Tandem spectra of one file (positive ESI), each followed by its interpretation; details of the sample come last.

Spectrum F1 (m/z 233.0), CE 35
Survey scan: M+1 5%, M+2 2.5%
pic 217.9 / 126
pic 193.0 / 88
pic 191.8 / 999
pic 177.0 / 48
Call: Likely inorganic or metal-containing ion. A better scan would help confirm this. Confidence 0.78. RT = 9.4 min

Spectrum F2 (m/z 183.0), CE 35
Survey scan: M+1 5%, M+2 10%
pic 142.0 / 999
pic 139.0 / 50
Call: Likely inorganic or metal-containing ion. Confidence 0.65. RT = 9.4 min

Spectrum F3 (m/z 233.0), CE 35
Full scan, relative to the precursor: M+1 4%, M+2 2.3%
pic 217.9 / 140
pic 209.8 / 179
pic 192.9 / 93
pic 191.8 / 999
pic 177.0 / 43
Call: Likely inorganic or metal-containing ion. A better scan would help confirm this. Confidence 0.78. RT = 9.4 min

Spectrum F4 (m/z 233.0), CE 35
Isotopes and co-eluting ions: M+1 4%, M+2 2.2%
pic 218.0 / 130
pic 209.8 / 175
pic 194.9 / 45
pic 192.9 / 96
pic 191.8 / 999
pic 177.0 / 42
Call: Likely inorganic or metal-containing ion. A better scan would help confirm this. Confidence 0.78. RT = 9.5 min

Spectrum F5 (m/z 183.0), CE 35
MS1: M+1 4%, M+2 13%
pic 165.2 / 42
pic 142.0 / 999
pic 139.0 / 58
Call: Likely inorganic or metal-containing ion. Confidence 0.65. RT = 9.5 min

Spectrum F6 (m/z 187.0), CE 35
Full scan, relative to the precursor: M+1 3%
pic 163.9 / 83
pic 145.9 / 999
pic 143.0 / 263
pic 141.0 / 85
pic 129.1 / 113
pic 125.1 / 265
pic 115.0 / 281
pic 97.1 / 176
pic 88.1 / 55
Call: Likely inorganic or metal-containing ion. A better scan would help confirm this. Confidence 0.78. RT = 9.5 min

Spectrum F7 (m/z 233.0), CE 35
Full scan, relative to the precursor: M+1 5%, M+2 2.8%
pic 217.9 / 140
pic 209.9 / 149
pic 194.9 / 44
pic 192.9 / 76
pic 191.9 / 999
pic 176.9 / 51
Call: Likely inorganic or metal-containing ion. Confidence 0.65. RT = 9.5 min

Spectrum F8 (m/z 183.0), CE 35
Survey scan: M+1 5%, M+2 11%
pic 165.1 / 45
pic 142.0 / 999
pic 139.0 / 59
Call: Likely inorganic or metal-containing ion. A better scan would help confirm this. Confidence 0.78. RT = 9.6 min

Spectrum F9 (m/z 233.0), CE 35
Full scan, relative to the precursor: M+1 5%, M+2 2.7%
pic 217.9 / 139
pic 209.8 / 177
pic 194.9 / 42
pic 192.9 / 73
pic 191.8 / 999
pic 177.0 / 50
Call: Likely inorganic or metal-containing ion. Confidence 0.65. RT = 9.6 min

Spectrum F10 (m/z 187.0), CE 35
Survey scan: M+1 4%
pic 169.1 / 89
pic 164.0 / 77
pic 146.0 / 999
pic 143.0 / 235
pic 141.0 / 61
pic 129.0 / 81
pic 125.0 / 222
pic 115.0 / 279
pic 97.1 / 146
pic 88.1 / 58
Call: Likely inorganic or metal-containing ion. A better scan would help confirm this. Confidence 0.78. RT = 9.6 min

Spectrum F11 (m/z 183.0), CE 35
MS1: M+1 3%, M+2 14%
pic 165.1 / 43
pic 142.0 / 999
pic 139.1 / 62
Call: Likely inorganic or metal-containing ion. A better scan would help confirm this. Confidence 0.78. RT = 9.6 min

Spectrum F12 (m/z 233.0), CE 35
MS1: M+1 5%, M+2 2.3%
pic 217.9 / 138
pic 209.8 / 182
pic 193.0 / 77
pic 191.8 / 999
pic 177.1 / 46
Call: Likely inorganic or metal-containing ion. Confidence 0.65. RT = 9.6 min

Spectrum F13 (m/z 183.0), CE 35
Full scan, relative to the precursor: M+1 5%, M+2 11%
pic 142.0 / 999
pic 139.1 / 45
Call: Likely inorganic or metal-containing ion. Confidence 0.65. RT = 9.6 min

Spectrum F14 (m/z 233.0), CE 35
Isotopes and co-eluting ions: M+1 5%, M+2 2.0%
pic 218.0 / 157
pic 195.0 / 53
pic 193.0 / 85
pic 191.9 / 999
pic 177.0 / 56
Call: Likely inorganic or metal-containing ion. A better scan would help confirm this. Confidence 0.78. RT = 9.7 min

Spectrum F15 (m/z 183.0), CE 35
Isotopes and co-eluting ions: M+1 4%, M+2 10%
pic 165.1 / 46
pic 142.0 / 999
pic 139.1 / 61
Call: Likely inorganic or metal-containing ion. A better scan would help confirm this. Confidence 0.78. RT = 9.7 min

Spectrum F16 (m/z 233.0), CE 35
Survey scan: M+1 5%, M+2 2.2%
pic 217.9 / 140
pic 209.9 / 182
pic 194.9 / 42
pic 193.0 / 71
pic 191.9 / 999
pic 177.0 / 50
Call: Likely inorganic or metal-containing ion. A better scan would help confirm this. Confidence 0.78. RT = 9.7 min

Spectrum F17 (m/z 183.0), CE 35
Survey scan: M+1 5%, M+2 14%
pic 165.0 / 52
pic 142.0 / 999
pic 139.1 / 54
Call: Likely inorganic or metal-containing ion. Confidence 0.80. RT = 9.7 min

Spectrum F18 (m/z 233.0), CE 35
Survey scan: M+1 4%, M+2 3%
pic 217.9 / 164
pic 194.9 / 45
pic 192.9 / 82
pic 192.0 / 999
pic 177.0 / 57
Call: Likely inorganic or metal-containing ion. Confidence 0.65. RT = 9.8 min

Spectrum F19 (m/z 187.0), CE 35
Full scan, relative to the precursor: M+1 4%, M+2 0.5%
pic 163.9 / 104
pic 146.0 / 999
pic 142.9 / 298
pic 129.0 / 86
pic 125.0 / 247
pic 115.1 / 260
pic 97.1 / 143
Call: Likely inorganic or metal-containing ion. A better scan would help confirm this. Confidence 0.78. RT = 9.8 min

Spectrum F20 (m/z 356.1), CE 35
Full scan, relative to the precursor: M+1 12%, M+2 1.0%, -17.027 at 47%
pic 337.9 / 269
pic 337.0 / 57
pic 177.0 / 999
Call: Tentative composition C12H22NO11+. This ion alone may not settle the call. Confidence 0.86. RT = 9.8 min

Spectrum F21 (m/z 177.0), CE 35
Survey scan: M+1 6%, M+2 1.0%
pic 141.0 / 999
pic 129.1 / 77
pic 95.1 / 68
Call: Tentative composition C6H9O6+. A better scan would help confirm this. RT = 9.9 min

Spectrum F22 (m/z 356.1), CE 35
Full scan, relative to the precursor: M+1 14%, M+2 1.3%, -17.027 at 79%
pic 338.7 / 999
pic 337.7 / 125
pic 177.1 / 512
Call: Tentative composition C12H22NO11+. This ion alone may not settle the call. RT = 9.9 min

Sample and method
Listed for the study as a whole: Physcomitrium patens, blank sample
Instrument: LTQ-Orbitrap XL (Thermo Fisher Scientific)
Run details: tissue: gametophore; organism: Physcomitrium patens; strain: Gransden
Title: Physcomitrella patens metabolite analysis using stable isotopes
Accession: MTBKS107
